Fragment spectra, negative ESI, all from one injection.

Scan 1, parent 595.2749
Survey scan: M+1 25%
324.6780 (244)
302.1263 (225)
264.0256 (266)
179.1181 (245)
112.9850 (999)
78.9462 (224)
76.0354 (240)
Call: Candidate ion formulas, none certain: C37H40FN2O2S-, score 0.24; C32H40FN4O4S-, score 0.13. Retention time: 1.5 min. Energy setting: 35.

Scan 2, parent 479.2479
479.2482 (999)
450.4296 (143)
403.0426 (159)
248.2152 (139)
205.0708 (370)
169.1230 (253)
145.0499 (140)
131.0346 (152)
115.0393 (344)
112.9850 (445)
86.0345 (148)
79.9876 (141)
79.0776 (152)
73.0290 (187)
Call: Ion C22H39O11-, likely [M-H]- of C22H40O11; structure open. Retention time: 1.6 min. Energy setting: 35.
Peak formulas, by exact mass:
- 479.2482 = C22H39O11- precursor
- 205.0708 = C8H13O6-
- 169.1230 = C10H17O2-
- 145.0499 = C6H9O4-
- 131.0346 = C5H7O4-
- 115.0393 = C5H7O3-
- 73.0290 = C3H5O2-
Possible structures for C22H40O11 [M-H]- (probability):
- CCCCCCCC(CC(=O)O)OC1OC(C)C(O)C(O)C1OC1OC(C)C(O)C(O)C1O: 0.46
- CCCCCCCC(O)C(C(=O)O)C1OC(C)C(O)C(O)C1OC1OC(C)C(O)C(O)C1O: 0.07
- CCCCCCCC(CC(=O)O)OC1OC(C)C(O)C(OC2OC(C)C(O)C(O)C2O)C1O: 0.05
- not listed: 0.42

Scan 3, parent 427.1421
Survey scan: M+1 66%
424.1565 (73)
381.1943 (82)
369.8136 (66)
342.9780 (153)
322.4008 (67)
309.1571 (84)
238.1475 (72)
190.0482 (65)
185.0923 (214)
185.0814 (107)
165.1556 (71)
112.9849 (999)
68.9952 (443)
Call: No confident match or formula. Retention time: 1.6 min. Energy setting: 35.

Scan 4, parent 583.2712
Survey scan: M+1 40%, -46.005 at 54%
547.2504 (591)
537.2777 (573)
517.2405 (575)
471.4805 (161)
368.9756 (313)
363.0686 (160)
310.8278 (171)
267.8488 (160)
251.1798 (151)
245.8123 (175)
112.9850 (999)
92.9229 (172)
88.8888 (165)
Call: Mass differences fit 2 H2O to 547.2504. Candidate ion formulas, none certain: C34H41F2O4S-, score 0.16. Retention time: 1.7 min. Energy setting: 35.

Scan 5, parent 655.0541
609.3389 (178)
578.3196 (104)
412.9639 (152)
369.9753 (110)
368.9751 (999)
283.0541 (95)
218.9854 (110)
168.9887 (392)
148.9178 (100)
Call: Candidate ion formulas, none certain: C22H24O21P-, score 0.17. Retention time: 1.7 min. Energy setting: 35.

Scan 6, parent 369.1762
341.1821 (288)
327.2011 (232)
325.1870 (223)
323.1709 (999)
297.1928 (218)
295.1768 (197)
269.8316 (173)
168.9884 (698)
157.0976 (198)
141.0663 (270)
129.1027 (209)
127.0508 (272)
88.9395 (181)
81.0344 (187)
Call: Mass differences fit CH2O2 to 323.1709. Candidate ion formulas, none certain: C16H25N4O6-, score 0.16. The spectrum may be mixed. Retention time: 1.7 min. Energy setting: 35.

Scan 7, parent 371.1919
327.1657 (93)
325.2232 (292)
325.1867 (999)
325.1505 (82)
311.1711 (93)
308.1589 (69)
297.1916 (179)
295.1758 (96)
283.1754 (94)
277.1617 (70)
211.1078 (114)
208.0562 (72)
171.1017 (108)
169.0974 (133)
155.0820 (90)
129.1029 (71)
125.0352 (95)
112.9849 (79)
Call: Ion formula probably C16H27N4O6-. The spectrum may be mixed. Retention time: 1.8 min. Energy setting: 35.
Peak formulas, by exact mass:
- 327.1657 = C14H23N4O5- (C2H4O lost)
- 325.1867 = C15H25N4O4- (CH2O2 lost)
- 325.1505 = C14H21N4O5- (C2H6O lost)
- 311.1711 = C14H23N4O4- (C2H4O2 lost)
- 308.1589 = C15H22N3O4- (CH5NO2 lost)
- 297.1916 = C14H25N4O3- (C2H2O3 lost)
- 295.1758 = C14H23N4O3- (C2H4O3 lost)
- 283.1754 = C13H23N4O3- (C3H4O3 lost)
- 211.1078 = C10H15N2O3- (C6H12N2O3 lost)
- 208.0562 = C5H10N3O6- (C11H17N lost)
- 171.1017 = C9H15O3-
- 169.0974 = C8H13N2O2-
- 155.0820 = C7H11N2O2-
- 129.1029 = C6H13N2O-
- 125.0352 = C5H5N2O2-

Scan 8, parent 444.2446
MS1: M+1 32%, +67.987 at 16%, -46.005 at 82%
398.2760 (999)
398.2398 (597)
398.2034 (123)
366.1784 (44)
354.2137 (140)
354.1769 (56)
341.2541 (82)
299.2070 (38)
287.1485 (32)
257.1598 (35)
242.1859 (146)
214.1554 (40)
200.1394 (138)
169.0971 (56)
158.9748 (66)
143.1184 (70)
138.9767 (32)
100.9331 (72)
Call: Mass differences fit CH2O2 to 398.2398, C2H6O to 398.2034. Retention time: 1.8 min. Energy setting: 35.

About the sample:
Species: Homo sapiens
Instrument: Obitrap ID-X Tribrid
Sample: decomposition stage: Skeletonised; time: 790 days post-mortem; material: tibial bone; method: HILIC, negative ESI, metabolomics; clinical group: deceased body donor
Project: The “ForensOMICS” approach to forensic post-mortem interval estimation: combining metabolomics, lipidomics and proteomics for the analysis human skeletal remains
